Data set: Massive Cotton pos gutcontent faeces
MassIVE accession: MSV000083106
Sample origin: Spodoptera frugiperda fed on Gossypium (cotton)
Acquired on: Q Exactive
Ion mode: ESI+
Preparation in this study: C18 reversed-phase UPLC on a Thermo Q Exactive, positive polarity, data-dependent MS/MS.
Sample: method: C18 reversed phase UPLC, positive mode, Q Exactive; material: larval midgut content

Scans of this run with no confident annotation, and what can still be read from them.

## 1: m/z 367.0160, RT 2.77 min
> 195.003 1.000 "C3H9NaO6P+ (loss of C3H9O6P)"
> 236.941 0.270
> 292.967 0.173
> 254.951 0.156
> 348.994 0.149
> 213.001 0.126
> 310.977 0.109
> 274.957 0.057 "CH9O12P2+ (loss of C5H9Na)"
> 218.931 0.028
> 176.993 0.026
> 181.236 0.023
> 260.869 0.023
> 270.310 0.022
> 261.213 0.022
> 224.050 0.021
> 84.999 0.021
> 67.922 0.019
Call: Tentative composition C6H18NaO12P2+. (p = 0.51)

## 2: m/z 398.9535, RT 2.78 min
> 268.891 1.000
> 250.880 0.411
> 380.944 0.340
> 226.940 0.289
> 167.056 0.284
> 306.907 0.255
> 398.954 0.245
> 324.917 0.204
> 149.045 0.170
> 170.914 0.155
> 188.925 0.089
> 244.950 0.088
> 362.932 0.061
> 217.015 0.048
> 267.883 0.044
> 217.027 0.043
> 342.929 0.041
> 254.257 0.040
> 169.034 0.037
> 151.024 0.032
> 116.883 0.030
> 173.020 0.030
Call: Mass differences fit H2O to 380.944. Fragments with one fitting formula: 149.045 C5H9O5+.

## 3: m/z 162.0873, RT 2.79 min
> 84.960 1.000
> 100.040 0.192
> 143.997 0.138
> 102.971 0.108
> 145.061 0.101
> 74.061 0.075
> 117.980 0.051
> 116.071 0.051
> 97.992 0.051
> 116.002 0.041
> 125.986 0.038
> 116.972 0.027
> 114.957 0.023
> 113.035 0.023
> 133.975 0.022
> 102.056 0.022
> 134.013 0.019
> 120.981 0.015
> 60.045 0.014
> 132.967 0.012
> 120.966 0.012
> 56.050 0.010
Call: Tentative composition C5H12N3O3+. Much of the strong signal is not assigned to this ion.

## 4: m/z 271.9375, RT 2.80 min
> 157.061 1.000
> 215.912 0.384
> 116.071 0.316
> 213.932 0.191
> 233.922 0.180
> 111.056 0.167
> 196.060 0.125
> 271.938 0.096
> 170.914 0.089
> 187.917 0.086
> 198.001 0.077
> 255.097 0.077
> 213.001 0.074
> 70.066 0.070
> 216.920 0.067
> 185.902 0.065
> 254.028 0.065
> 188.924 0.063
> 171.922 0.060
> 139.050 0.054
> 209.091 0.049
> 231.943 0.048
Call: Reads as inorganic or metal-containing ion. (p = 0.80)

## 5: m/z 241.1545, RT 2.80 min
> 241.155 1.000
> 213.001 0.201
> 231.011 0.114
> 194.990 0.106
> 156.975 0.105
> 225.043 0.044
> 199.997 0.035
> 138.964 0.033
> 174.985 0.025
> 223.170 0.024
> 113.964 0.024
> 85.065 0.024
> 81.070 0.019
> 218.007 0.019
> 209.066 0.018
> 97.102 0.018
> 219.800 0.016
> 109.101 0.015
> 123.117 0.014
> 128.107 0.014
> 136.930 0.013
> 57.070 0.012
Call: Fragments with one fitting formula: 123.117 C9H15+, 109.101 C8H13+, 97.102 C7H13+, 85.065 C5H9O+, 81.070 C6H9+, 57.070 C4H9+.

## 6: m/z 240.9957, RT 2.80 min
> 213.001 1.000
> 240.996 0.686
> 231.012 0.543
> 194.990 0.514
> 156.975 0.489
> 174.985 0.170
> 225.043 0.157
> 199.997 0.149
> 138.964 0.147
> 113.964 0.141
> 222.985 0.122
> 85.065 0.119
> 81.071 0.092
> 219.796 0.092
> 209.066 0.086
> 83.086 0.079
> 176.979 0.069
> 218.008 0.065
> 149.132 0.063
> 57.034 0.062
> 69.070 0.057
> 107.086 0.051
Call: Mass differences fit CO to 213.001, CH2O2 to 194.990. Fragments with one fitting formula: 57.034 C3H5O+.

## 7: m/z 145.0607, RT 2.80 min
> 100.040 1.000 "C4H6NO2+ (loss of CH3NO)"
> 74.061 0.587 "C3H8NO+ (loss of C2HNO2)"
> 122.019 0.561
> 121.966 0.088
> 75.026 0.054
> 105.012 0.049
> 95.983 0.045
> 101.008 0.043
> 84.960 0.042
> 104.009 0.042
Call: Likely formula C5H8N2O3 ([M+H]+, ion C5H9N2O3+). (p = 0.76)

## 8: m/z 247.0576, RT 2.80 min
> 98.985 1.000 "H4O4P+ (loss of C6H12O4)"
> 173.021 0.679 "C3H10O6P+ (loss of C3H6O2)"
> 247.057 0.135 "C6H16O8P+ (precursor)"
> 228.979 0.117
> 228.943 0.035
> 155.010 0.033
> 136.931 0.031
> 75.045 0.030
> 154.942 0.028
> 59.061 0.027
> 172.952 0.024
> 210.968 0.022
> 187.917 0.021
> 223.893 0.021
> 57.034 0.017
> 229.014 0.013
> 76.007 0.010
Call: [M+H]+ of C6H15O8P, probably glycero-3-phospho-(1'-glycerol), O=P(O)(OCC(O)CO)OCC(O)CO. (p = 0.71).
Candidates for C6H15O8P [M+H]+, with the chance of each: glycero-3-phospho-(1'-glycerol), O=P(O)(OCC(O)CO)OCC(O)CO 71% | O=P(O)(OCC(O)CO)OC(CO)CO 4% | not listed 25%

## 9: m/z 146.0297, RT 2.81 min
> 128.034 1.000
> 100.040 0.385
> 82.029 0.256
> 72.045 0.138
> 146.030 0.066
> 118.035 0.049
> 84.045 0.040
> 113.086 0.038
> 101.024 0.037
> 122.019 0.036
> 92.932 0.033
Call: Not annotated.

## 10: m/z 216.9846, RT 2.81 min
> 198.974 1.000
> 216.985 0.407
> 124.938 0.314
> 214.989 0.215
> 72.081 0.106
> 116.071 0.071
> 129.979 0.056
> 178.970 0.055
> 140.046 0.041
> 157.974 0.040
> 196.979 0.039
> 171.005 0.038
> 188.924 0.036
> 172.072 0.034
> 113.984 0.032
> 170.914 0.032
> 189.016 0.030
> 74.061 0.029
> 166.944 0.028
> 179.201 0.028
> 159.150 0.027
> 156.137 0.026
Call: Mass differences fit H2O to 198.974.

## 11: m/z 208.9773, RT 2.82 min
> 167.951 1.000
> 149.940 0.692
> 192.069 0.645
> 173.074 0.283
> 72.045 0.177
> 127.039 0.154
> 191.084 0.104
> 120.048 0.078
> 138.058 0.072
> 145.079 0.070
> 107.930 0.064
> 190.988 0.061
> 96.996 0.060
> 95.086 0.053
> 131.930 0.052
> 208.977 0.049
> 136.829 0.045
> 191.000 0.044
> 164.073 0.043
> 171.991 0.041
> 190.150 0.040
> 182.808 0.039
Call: Not annotated.

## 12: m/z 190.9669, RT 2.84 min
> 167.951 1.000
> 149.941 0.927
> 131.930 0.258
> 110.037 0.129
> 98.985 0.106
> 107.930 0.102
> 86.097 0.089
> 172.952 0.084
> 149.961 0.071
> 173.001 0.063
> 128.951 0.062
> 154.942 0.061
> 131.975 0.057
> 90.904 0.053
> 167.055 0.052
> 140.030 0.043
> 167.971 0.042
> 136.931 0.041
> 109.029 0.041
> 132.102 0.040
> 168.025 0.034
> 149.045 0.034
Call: Reads as inorganic or metal-containing ion. (p = 0.80)

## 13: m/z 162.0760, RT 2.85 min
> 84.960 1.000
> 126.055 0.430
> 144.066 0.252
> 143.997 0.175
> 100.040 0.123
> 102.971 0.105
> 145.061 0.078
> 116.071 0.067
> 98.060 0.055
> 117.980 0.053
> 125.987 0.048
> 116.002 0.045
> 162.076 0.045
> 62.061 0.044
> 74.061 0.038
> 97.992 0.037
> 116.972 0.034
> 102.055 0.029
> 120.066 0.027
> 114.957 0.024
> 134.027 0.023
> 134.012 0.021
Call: Likely formula C6H11NO4 ([M+H]+, ion C6H12NO4+). Much of the strong signal is not assigned to this ion.

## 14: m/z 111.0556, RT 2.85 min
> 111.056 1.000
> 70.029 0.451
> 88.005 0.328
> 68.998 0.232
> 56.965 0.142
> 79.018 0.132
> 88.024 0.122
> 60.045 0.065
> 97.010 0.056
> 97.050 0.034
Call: Fragments with one fitting formula: 79.018 C5H3O+, 70.029 C3H4NO+.

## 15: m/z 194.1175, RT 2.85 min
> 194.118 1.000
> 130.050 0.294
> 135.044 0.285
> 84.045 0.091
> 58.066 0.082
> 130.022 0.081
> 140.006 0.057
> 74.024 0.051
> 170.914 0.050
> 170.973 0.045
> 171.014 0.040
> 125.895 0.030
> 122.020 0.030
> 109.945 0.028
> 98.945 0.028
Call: Likely formula C11H15NO2 ([M+H]+, ion C11H16NO2+).

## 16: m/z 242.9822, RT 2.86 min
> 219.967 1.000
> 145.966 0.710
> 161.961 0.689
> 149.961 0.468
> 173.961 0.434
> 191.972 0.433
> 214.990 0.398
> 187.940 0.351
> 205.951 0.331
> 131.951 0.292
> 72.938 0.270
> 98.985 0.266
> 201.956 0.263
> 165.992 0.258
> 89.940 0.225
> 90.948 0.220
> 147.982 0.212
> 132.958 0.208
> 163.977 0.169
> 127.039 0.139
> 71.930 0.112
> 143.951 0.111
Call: Reads as inorganic or metal-containing ion. (p = 0.80)

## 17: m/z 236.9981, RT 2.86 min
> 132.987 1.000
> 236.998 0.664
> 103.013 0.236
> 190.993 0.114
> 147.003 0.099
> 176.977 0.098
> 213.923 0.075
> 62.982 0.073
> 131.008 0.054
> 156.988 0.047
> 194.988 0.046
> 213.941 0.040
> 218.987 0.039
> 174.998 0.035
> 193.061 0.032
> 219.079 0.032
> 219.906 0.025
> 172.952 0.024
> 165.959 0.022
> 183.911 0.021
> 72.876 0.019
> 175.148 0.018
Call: Mass differences fit CH2O2 to 190.993. Candidate ion formulas, none certain: C7H10O5PS+ (56% of fragment height); C8H10ClO4S+ (48% of fragment height).

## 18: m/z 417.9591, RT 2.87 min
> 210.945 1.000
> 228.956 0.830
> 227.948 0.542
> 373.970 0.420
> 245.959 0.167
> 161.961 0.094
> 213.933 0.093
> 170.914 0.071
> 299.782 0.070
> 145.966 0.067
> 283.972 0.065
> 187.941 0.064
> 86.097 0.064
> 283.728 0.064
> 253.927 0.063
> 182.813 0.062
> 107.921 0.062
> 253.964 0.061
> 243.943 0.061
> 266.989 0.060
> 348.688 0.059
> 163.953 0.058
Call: Reads as inorganic or metal-containing ion. (p = 0.65)

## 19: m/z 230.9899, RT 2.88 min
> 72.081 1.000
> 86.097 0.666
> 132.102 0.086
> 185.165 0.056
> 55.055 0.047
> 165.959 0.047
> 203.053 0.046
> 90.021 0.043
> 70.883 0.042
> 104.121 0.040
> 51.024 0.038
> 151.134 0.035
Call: Unassigned.

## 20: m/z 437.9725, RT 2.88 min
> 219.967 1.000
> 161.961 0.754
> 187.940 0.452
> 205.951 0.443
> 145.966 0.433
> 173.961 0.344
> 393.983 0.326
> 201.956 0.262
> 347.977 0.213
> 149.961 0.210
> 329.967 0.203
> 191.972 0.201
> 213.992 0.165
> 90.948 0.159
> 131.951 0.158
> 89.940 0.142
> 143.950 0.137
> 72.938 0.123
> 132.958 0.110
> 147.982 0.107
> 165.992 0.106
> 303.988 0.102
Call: Reads as inorganic or metal-containing ion. (p = 0.80)

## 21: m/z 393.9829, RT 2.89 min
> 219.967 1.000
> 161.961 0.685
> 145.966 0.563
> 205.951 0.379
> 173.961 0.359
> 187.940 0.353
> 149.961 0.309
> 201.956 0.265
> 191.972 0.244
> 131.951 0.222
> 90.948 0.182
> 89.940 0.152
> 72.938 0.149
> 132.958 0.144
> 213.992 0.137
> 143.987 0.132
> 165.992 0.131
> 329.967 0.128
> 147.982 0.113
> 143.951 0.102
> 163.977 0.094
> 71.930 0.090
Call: Reads as inorganic or metal-containing ion. (p = 0.80)

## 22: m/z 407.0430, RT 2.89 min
> 215.016 1.000 "C6H8NaO7+ (loss of C6H8O7)"
> 195.050 0.145 "C6H11O7+"
> 239.040 0.093 "C7H11O9+ (loss of C5H5NaO5)"
> 213.061 0.088 "C6H13O8+ (loss of C6H3NaO6)"
> 145.035 0.073
> 185.066 0.070 "C5H13O7+"
> 301.041 0.049 "C8H13O12+ (loss of C4H3NaO2)"
> 189.025 0.047 "C3H9O9+"
> 389.021 0.045
> 257.051 0.042 "C7H13O10+ (loss of C5H3NaO4)"
> 283.030 0.039
> 211.045 0.037
> 127.024 0.036
> 229.056 0.027
> 117.040 0.027
> 371.009 0.025
> 171.050 0.024
> 171.031 0.024
> 119.019 0.024
> 169.035 0.023
> 171.014 0.022
> 167.055 0.020
Call: [2M+Na]+ of C6H8O7, probably Citric acid, O=C(O)CC(O)(CC(=O)O)C(=O)O. Class: Carboxylic acids and derivatives. This ion alone may not settle the call. (p = 0.82)
